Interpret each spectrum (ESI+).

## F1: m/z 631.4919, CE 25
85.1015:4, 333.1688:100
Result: Tentatively tris-decyl benzene-1,2,4-tricarboxylate, CCCCCCCCCCOC(=O)c1ccc(C(=O)OCCCCCCCCCC)c(C(=O)OCCCCCCCCCC)c1 or a related isomer (C39H66O6, [M+H]+). Class: Benzene and substituted derivatives. Confidence 0.52. RT 13.7 min.
Candidates for C39H66O6 [M+H]+, with the chance of each: tris-decyl benzene-1,2,4-tricarboxylate, CCCCCCCCCCOC(=O)c1ccc(C(=O)OCCCCCCCCCC)c(C(=O)OCCCCCCCCCC)c1 0.25; tris(8-methylnonyl) benzene-1,2,4-tricarboxylate, CC(C)CCCCCCCOC(=O)c1ccc(C(=O)OCCCCCCCC(C)C)c(C(=O)OCCCCCCCC(C)C)c1 0.18; tris(8-methylnonyl) benzene-1,2,3-tricarboxylate, CC(C)CCCCCCCOC(=O)c1cccc(C(=O)OCCCCCCCC(C)C)c1C(=O)OCCCCCCCC(C)C 0.05; tris-decyl benzene-1,2,3-tricarboxylate, CCCCCCCCCCOC(=O)c1cccc(C(=O)OCCCCCCCCCC)c1C(=O)OCCCCCCCCCC 0.04; CC(C)CCC(COC(=O)c1ccc(C(=O)OCC(CCC(C)C)C(C)C)c(C(=O)OCC(CCC(C)C)C(C)C)c1)C(C)C 0.03; other 0.45

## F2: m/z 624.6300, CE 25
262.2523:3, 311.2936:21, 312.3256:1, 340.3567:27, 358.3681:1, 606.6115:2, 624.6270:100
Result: Likely formula C40H81NO3 ([M+H]+, ion C40H82NO3+). Confidence 0.96. RT 13.6 min.
Candidates for C40H81NO3 [M+H]+, with the chance of each: 2-[2-hydroxyethyl(octadecyl)amino]ethyl octadecanoate, CCCCCCCCCCCCCCCCCCN(CCO)CCOC(=O)CCCCCCCCCCCCCCCCC 0.30; other 0.70

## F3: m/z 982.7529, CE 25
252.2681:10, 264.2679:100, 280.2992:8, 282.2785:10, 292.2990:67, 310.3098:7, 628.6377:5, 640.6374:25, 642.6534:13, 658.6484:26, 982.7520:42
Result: Likely the lipid Hex2Cer 44:2;O2 (C56H105NO13, [M+H-H2O]+). Confidence 0.72. RT 13.7 min.

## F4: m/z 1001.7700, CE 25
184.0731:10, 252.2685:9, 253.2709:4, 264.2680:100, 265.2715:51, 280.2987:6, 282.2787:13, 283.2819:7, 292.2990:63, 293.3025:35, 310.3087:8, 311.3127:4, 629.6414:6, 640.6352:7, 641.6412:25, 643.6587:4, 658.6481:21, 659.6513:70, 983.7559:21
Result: Ion formula probably C56H106NO13+. What was isolated is the M+1 isotope of that ion. RT 13.7 min.

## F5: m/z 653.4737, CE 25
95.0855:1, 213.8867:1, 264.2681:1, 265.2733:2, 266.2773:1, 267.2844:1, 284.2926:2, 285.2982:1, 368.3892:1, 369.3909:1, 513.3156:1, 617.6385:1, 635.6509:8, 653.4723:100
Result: The ion is C39H66NaO6+. This ion alone may not settle the call. RT 13.8 min.

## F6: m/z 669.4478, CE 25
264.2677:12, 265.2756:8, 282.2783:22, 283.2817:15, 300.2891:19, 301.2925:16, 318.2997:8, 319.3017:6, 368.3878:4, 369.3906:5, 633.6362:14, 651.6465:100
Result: The ion is C39H66KO6+. This ion alone may not settle the call. Much of the strong signal is not assigned to this ion. The spectrum may be mixed. RT 13.7 min.

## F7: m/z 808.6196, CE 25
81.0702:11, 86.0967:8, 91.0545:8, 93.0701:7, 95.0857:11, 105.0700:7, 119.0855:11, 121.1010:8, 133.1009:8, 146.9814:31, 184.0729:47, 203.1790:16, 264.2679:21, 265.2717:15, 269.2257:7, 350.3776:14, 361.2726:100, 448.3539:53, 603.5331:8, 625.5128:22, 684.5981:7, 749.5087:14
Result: The ion is C47H87NO7P+. Class: Glycerophospholipids. Confidence 0.99. RT 13.7 min.

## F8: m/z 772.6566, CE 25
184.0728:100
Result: Ion formula probably C45H91NO6P+. This ion alone may not settle the call. Confidence 0.75. RT 13.8 min.

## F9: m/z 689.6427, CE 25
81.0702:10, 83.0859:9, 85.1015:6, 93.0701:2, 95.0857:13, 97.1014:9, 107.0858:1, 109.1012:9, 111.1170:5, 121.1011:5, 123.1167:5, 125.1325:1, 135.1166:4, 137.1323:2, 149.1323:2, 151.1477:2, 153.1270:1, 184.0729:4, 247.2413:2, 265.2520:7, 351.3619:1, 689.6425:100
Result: Likely formula C45H86O5 ([M+H-H2O]+, ion C45H85O4+). Confidence 0.88. RT 13.8 min.

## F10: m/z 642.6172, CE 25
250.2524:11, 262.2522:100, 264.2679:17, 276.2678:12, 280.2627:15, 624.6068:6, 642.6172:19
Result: A weak lead: Cer 43:3;O2, C43H81NO3, [M+H-H2O]+. Confidence 0.59. RT 13.7 min.

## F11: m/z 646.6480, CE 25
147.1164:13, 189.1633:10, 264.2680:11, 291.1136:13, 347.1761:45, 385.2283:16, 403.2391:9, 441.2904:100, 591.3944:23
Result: Ion formula probably C43H84NO2+. The call may need more than this one scan. Much of the strong signal is not assigned to this ion. The spectrum may be mixed. RT 13.8 min.

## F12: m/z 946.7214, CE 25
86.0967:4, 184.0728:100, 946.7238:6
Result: Likely formula C56H100NO8P ([M+H]+, ion C56H101NO8P+). Confidence 0.85. RT 13.8 min.

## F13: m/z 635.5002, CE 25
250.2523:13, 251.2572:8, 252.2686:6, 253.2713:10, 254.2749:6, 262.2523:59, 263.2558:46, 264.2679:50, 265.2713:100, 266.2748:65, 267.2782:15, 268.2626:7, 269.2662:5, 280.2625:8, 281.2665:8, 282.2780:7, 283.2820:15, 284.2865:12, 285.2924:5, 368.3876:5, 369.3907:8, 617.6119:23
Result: The ion is C37H72KO5+. This ion alone may not settle the call. Much of the strong signal is not assigned to this ion. The spectrum may be mixed. RT 13.8 min.

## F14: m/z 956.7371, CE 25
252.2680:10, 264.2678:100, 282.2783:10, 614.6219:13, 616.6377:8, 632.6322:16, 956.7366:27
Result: A weak lead: Hex2Cer 42:1;O2, C54H103NO13, [M+H-H2O]+. Confidence 0.67. RT 13.7 min.

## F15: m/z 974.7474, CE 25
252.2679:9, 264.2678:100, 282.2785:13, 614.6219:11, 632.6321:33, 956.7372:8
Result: A weak lead: Hex2Cer 42:1;O2, C54H103NO13, [M+H]+. Confidence 0.55. RT 13.7 min.

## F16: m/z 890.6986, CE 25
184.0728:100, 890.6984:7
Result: Ion formula probably C53H97NO7P+. RT 13.7 min.

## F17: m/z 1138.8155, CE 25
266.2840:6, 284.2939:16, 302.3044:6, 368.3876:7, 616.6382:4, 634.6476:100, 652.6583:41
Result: The ion is C60H116NO18+. RT 13.8 min.

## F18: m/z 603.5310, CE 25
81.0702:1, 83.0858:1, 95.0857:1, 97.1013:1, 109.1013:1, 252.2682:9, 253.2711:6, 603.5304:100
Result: Low-mass fragments fit 109.1013 C8H13+, 95.0857 C7H11+, 81.0702 C6H9+. RT 13.7 min.

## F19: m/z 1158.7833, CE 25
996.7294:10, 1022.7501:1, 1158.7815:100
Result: Tentatively CCCCCCCCCCCCCCCCCCCCCCC=CC(O)C(COC1OC(CO)C(OC2OC(CO)C(OC3OC(CO)C(O)C(O)C3O)C(O)C2O)C(O)C1O)NC(=O)CCCCCCCCCCCCCC or a related isomer (C60H113NO18, [M+Na]+). Class: Sphingolipids. This ion alone may not settle the call. Confidence 0.52. RT 13.6 min.

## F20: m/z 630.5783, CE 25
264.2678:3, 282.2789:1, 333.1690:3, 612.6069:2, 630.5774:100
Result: The ion is C39H77NNaO3+. This ion alone may not settle the call. RT 13.7 min.

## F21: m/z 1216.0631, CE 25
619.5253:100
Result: The ion is C74H144NaO10+. This ion alone may not settle the call. Much of the strong signal is not assigned to this ion. RT 13.8 min.

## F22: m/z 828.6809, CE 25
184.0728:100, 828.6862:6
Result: Likely formula C48H94NO7P ([M+H]+, ion C48H95NO7P+). Confidence 0.85. RT 13.7 min.

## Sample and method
Organism: Homo sapiens
MS platform: ABI Sciex 6600 TripleTOF
Strain: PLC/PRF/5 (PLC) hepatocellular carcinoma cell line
Material: Cultured cells
Genotype: wild type
Sample: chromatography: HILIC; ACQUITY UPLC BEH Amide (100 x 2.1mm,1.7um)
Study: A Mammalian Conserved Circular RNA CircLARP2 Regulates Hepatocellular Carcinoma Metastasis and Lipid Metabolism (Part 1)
